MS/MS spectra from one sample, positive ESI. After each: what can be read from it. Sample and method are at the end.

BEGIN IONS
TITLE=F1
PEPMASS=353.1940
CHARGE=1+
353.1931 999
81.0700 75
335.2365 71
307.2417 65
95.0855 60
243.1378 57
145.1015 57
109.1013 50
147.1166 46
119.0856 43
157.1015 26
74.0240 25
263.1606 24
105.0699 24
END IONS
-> Fragments with one fitting formula: 157.1015 C12H13+, 147.1166 C11H15+, 145.1015 C11H13+, 119.0856 C9H11+, 109.1013 C8H13+, 105.0699 C8H9+, 95.0855 C7H11+, 81.0700 C6H9+, 74.0240 C2H4NO2+. No formula scored well. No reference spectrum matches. Observed at 249 s.

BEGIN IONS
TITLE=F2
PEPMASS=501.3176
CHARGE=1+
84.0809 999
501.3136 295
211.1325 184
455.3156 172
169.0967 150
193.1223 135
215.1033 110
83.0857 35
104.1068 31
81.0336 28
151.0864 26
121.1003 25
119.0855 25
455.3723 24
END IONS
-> Formula candidates: C25H45N2O8+ (83% of fragment height). Top candidate: [M+H]+ of C25H44N2O8. If C25H45N2O8+: peaks explained: 215.1033 C9H15N2O4+, 211.1325 C12H19O3+, 193.1223 C12H17O2+, 169.0967 C8H13N2O2+, 84.0809 C5H10N+. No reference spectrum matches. Observed at 248 s.

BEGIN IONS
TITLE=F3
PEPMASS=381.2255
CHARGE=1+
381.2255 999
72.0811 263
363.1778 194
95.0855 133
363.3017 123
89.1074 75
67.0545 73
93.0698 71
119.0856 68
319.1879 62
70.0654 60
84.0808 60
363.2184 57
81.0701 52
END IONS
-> Fragments with one fitting formula: 119.0856 C9H11+, 95.0855 C7H11+, 93.0698 C7H9+, 89.1074 C4H13N2+, 84.0808 C5H10N+, 81.0701 C6H9+, 72.0811 C4H10N+, 70.0654 C4H8N+, 67.0545 C5H7+. No formula scored well. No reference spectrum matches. Observed at 249 s.

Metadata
Species: Mus musculus
MS platform: Q Exactive
Treatment: MV
Sleep: sleep deprivation
Time: necropsy
Strain: C57BL/6N
Method: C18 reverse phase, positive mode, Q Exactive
Latitude and longitude as deposited: 42.06 N, 87.67 W
Material: stool
Extract: methanol-water (1:1)
Data set: ONR Primary - Stool
